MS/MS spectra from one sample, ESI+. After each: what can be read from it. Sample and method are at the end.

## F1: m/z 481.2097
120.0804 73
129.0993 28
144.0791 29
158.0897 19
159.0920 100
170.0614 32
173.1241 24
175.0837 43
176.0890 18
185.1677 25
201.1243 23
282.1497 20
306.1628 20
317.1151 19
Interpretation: By mass alone: 120.0804 C8H10N+. Often a marker: 120.0804 (phenylalanine immonium); isomers are possible. tR 3.1 min.

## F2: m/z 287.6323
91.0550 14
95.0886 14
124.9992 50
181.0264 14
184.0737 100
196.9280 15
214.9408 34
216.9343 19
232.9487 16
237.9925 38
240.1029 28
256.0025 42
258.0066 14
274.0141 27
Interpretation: No confident match or formula. tR 6.2 min.

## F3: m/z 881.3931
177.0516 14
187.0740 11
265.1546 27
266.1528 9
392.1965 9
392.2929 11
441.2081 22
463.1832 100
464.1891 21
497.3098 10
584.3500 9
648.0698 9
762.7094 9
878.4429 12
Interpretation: Ion formula C48H57N4O12+; adduct and structure open. A better scan would help confirm this. Estimated probability 0.94. tR 4.1 min.
Peak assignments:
584.3500: C41H46NO2+
392.2929: C27H38NO+
392.1965: C23H26N3O3+
266.1528: C18H20NO+
265.1546: C14H21N2O3+
Ranked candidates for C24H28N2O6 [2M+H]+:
30% Diferuloyl putrescine, COc1cc(C=CC(=O)NCCCCNC(=O)C=Cc2ccc(O)c(OC)c2)ccc1O
70% not listed

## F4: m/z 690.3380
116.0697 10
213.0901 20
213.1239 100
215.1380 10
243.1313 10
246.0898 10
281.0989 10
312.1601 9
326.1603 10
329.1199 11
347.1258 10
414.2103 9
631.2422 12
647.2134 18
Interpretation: By mass alone: 116.0697 C5H10NO2+. tR 3.4 min.

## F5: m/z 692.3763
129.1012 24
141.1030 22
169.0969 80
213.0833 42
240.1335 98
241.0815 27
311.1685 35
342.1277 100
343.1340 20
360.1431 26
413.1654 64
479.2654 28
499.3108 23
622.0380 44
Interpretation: By mass alone: 169.0969 C8H13N2O2+. tR 2.7 min.

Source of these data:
Organism: Mus musculus
Instrument: impact
This injection: material: caecum tissue; extract: methanol-water (1:1); health: healthy; method: C18 RP-UHPLC, Bruker Maxis Impact, positive ESI
Title: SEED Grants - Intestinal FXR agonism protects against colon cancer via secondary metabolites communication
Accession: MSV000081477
